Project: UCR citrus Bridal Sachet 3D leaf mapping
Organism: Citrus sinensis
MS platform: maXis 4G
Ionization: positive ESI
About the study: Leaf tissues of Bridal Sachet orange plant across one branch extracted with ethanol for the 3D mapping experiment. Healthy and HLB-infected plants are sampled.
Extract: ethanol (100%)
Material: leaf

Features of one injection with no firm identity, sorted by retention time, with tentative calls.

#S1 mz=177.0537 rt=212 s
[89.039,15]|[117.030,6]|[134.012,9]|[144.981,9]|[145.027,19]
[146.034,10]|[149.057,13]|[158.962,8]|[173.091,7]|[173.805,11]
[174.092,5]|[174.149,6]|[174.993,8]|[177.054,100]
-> Ion C10H9O3+, likely [M+H]+ of C10H8O3; structure open.

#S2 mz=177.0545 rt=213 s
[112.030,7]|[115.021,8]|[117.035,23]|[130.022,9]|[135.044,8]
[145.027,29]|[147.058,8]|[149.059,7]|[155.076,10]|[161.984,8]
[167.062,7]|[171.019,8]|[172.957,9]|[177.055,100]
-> Ion C10H9O3+, likely [M+H]+ of C10H8O3; structure open. Estimated probability 0.88.
Fragment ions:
177.055 precursor
149.059 C9H9O2+
145.027 C9H5O2+
135.044 C8H7O2+
117.035 C8H5O+

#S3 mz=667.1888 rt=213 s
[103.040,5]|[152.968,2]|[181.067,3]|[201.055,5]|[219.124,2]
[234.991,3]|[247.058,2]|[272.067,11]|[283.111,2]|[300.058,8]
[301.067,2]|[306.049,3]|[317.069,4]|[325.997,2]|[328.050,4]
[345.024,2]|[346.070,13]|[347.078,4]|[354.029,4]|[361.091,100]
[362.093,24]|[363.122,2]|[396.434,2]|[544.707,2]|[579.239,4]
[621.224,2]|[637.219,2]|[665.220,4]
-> Tentatively COc1cc(-c2cc(=O)c3c(O)c(OC)c(O)c(OC)c3o2)ccc1OC1OC(COC(=O)CC(C)(O)CC(=O)O)C(O)C(O)C1O or a related isomer (C30H34O17, [M+H]+). Class: Flavonoids. Estimated probability 0.52.
Candidates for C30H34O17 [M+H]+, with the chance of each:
COc1cc(-c2cc(=O)c3c(O)c(OC)c(OC4OC(COC(=O)CC(C)(O)CC(=O)O)C(O)C(O)C4O)c(OC)c3o2)ccc1O 13%
COc1cc(-c2cc(=O)c3c(O)c(OC)c(O)c(OC)c3o2)ccc1OC1OC(COC(=O)CC(C)(O)CC(=O)O)C(O)C(O)C1O 9%
COc1cc(-c2cc(=O)c3c(O)c(OC)c(OC4OC(COC(=O)CC(C)(O)CC(=O)O)C(O)C(O)C4O)cc3o2)cc(OC)c1O (in silico) 7%
other 71%
Fragment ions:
361.091 C18H17O8+
347.078 C10H19O13+
201.055 C12H9O3+
103.040 C4H7O3+

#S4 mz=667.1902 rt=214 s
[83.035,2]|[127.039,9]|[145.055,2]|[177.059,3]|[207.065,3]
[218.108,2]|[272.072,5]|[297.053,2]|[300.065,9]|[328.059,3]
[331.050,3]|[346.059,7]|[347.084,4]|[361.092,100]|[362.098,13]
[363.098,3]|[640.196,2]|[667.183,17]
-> Tentatively COc1cc(-c2cc(=O)c3c(O)c(OC)c(O)c(OC)c3o2)ccc1OC1OC(COC(=O)CC(C)(O)CC(=O)O)C(O)C(O)C1O or a related isomer (C30H34O17, [M+H]+). Class: Flavonoids. Estimated probability 0.52.
Candidates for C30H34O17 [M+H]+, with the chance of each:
COc1cc(-c2cc(=O)c3c(O)c(OC)c(OC4OC(COC(=O)CC(C)(O)CC(=O)O)C(O)C(O)C4O)c(OC)c3o2)ccc1O 13%
COc1cc(-c2cc(=O)c3c(O)c(OC)c(O)c(OC)c3o2)ccc1OC1OC(COC(=O)CC(C)(O)CC(=O)O)C(O)C(O)C1O 9%
COc1cc(-c2cc(=O)c3c(O)c(OC)c(OC4OC(COC(=O)CC(C)(O)CC(=O)O)C(O)C(O)C4O)cc3o2)cc(OC)c1O (in silico) 7%
other 71%
Fragment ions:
667.183 precursor
361.092 C18H17O8+
127.039 C6H7O3+

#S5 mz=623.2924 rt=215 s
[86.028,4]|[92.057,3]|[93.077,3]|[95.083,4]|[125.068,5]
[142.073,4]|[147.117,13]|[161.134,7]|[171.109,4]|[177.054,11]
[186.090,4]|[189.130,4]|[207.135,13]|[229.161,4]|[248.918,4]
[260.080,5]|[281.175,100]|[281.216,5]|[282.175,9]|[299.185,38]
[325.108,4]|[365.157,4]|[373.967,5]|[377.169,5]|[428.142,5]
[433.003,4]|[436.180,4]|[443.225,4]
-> Mass differences fit C12H20O10 to 299.185.

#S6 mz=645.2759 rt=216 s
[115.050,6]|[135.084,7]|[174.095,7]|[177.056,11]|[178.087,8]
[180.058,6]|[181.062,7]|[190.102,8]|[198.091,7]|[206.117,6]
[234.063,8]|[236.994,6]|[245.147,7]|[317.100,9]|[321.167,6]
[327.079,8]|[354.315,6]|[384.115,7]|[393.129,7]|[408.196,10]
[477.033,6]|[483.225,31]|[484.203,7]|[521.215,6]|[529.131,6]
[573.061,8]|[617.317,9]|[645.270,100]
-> Mass differences fit C6H10O5 to 483.225, C12H20O10 to 321.167.

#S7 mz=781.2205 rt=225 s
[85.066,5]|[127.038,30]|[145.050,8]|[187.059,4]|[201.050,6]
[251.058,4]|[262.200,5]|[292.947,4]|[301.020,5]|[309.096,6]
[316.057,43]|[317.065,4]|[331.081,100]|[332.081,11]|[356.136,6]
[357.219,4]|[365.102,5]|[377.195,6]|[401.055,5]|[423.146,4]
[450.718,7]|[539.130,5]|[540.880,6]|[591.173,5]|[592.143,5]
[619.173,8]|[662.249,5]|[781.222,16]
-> Best ion formula, uncertain: C35H41O20+. This scan alone may not settle the call. Estimated probability 0.80.
Fragment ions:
781.222 precursor
377.195 C21H29O6+
365.102 C21H17O6+
357.219 C26H29O+
331.081 C17H15O7+
317.065 C16H13O7+
309.096 C15H17O7+
301.020 C11H9O10+
187.059 C8H11O5+
145.050 C6H9O4+
127.038 C6H7O3+
85.066 C5H9O+

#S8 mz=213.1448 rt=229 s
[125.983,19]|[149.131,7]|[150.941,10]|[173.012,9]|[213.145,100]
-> Best ion formula, uncertain: C10H22NaO3+. Another ion of the same compound would help confirm this.

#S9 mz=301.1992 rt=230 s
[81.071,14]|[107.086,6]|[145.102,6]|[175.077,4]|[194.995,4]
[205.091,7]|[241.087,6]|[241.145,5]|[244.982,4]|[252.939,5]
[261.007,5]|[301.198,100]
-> No annotation.

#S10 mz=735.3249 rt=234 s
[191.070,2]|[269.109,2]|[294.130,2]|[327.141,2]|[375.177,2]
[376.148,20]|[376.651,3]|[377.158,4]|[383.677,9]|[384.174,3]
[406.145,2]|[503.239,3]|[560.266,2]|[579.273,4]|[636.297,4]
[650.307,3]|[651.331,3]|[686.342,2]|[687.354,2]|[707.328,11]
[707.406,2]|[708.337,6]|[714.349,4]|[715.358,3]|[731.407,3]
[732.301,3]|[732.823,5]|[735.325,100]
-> Tentatively Citrusin II, CC1NC(=O)C2CCCN2C(=O)CNC(=O)CNC(=O)C(Cc2c[nH]c3ccccc23)NC(=O)C(Cc2ccccc2)NC(=O)C2CCCN2C1=O or a related isomer (C37H44N8O7, [M+Na]+). This scan alone may not settle the call. Estimated probability 0.51.
Fragment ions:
735.325 precursor
707.328 C36H44N8NaO6+
191.070 C11H11O3+

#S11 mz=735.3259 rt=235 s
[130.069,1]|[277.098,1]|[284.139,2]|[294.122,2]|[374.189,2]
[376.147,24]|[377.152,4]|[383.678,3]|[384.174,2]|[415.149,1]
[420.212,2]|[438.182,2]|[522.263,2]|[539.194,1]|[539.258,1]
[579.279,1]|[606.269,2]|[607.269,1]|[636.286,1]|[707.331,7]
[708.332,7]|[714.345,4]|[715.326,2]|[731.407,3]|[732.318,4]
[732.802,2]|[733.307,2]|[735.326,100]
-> Tentatively Citrusin II, CC1NC(=O)C2CCCN2C(=O)CNC(=O)CNC(=O)C(Cc2c[nH]c3ccccc23)NC(=O)C(Cc2ccccc2)NC(=O)C2CCCN2C1=O or a related isomer (C37H44N8O7, [M+Na]+). This scan alone may not settle the call. Estimated probability 0.51.
Fragment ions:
735.326 precursor
707.331 C36H44N8NaO6+

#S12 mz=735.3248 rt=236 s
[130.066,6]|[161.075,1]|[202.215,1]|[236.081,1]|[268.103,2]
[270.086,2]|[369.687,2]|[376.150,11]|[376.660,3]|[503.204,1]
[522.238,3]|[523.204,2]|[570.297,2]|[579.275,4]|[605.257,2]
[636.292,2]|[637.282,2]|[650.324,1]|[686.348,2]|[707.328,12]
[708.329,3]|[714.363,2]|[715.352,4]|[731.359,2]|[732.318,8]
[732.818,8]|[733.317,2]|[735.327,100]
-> Tentatively Citrusin II, CC1NC(=O)C2CCCN2C(=O)CNC(=O)CNC(=O)C(Cc2c[nH]c3ccccc23)NC(=O)C(Cc2ccccc2)NC(=O)C2CCCN2C1=O or a related isomer (C37H44N8O7, [M+Na]+). This scan alone may not settle the call. Estimated probability 0.51.
Fragment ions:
735.327 precursor
707.328 C36H44N8NaO6+
236.081 C14H10N3O+
202.215 C12H28NO+
130.066 C9H8N+

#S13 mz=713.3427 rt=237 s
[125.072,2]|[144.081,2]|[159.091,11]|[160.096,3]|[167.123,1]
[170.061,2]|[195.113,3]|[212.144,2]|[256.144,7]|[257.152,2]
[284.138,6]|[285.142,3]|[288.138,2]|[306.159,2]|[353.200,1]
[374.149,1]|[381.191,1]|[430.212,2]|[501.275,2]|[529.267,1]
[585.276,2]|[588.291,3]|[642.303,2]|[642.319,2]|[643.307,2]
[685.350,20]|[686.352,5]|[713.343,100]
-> Ion C37H45N8O7+, likely [M+H]+ of C37H44N8O7; structure open. Class: Carboxylic acids and derivatives. Estimated probability 0.94.
Candidates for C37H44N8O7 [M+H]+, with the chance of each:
CC1NC(=O)CNC(=O)CNC(=O)C(Cc2ccccc2)NC(=O)C(Cc2c[nH]c3ccccc23)NC(=O)C2CCCN2C(=O)C2CCCN2C1=O (in silico) 21%
other 79%
Fragment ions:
713.343 precursor
642.303 C34H40N7O6+
374.149 C22H20N3O3+
306.159 C19H20N3O+
284.138 C16H18N3O2+
256.144 C15H18N3O+
195.113 C10H15N2O2+
159.091 C10H11N2+
144.081 C10H10N+
125.072 C6H9N2O+

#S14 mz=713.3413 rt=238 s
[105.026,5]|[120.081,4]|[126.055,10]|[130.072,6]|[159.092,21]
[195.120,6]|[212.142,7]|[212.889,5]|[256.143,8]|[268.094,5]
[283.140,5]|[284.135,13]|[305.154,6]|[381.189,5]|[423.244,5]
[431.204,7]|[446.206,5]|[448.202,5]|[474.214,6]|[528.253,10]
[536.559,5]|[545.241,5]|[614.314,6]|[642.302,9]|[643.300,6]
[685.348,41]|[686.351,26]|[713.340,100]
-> Ion C37H45N8O7+, likely [M+H]+ of C37H44N8O7; structure open. This scan alone may not settle the call. Estimated probability 0.93.
Candidates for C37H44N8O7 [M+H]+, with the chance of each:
CC1NC(=O)CNC(=O)CNC(=O)C(Cc2ccccc2)NC(=O)C(Cc2c[nH]c3ccccc23)NC(=O)C2CCCN2C(=O)C2CCCN2C1=O (in silico) 19%
other 81%
Fragment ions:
713.340 precursor
685.348 C36H45N8O6+
643.300 C33H39N8O6+
642.302 C34H40N7O6+
284.135 C11H18N5O4+
256.143 C15H18N3O+
212.142 C15H18N+
159.092 C10H11N2+
126.055 C6H8NO2+
120.081 C8H10N+

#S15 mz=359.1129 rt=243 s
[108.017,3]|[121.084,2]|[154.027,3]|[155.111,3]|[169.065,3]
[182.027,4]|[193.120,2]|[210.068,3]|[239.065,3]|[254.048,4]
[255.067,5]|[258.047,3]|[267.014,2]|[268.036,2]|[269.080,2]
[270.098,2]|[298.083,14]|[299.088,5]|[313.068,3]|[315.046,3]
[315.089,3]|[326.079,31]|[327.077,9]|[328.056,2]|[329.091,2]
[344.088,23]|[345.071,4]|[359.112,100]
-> Ion C19H19O7+, likely [M+H]+ of C19H18O7; structure open. Class: Flavonoids. Estimated probability 0.83.
Candidates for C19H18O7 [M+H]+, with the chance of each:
3'-Hydroxy-4',5',7,8-tetramethoxyflavone, COc1cc(-c2cc(=O)c3ccc(OC)c(OC)c3o2)cc(O)c1OC 6%
COc1ccc(-c2coc3cc(OC)c(O)c(OC)c3c2=O)cc1OC 6%
COc1ccc(-c2coc3c(OC)c(O)c(OC)cc3c2=O)cc1OC 3%
other 85%
Fragment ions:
359.112 precursor
315.046 C16H11O7+
313.068 C17H13O6+
269.080 C16H13O4+
169.065 C12H9O+

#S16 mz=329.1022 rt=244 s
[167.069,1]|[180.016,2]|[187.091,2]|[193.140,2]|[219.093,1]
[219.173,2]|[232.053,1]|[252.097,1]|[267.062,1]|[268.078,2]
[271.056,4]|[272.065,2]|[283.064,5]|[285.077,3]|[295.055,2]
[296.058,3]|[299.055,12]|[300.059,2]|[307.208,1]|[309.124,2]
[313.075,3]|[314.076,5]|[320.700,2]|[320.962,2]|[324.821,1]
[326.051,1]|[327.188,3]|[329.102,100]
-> Ion C18H17O6+, likely [M+H]+ of C18H16O6; structure open.

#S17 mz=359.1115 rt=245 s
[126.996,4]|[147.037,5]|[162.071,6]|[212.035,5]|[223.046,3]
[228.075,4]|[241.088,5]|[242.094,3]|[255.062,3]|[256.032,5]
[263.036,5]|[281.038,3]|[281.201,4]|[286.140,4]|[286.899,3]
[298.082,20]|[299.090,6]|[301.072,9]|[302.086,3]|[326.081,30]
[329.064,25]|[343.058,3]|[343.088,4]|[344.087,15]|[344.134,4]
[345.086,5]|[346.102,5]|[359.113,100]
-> Ion C19H19O7+, likely [M+H]+ of C19H18O7; structure open.

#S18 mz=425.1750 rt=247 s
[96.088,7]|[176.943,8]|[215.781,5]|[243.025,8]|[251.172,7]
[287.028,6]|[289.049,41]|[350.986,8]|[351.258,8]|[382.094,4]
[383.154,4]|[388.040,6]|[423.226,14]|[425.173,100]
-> Best ion formula, uncertain: C19H30NaO9+. This scan alone may not settle the call.

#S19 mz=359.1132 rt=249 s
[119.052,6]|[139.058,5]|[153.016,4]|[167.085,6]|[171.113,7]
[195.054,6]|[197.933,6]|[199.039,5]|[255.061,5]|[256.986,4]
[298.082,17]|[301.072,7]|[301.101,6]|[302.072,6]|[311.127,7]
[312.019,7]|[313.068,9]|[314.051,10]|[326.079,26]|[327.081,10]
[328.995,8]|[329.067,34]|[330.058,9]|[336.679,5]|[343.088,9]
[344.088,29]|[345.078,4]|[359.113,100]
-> Ion C19H19O7+, likely [M+H]+ of C19H18O7; structure open. Class: Flavonoids. Estimated probability 0.90.
Fragment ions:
359.113 precursor
329.067 C17H13O7+
313.068 C17H13O6+
301.072 C16H13O6+
199.039 C12H7O3+
167.085 C13H11+
139.058 C4H11O5+
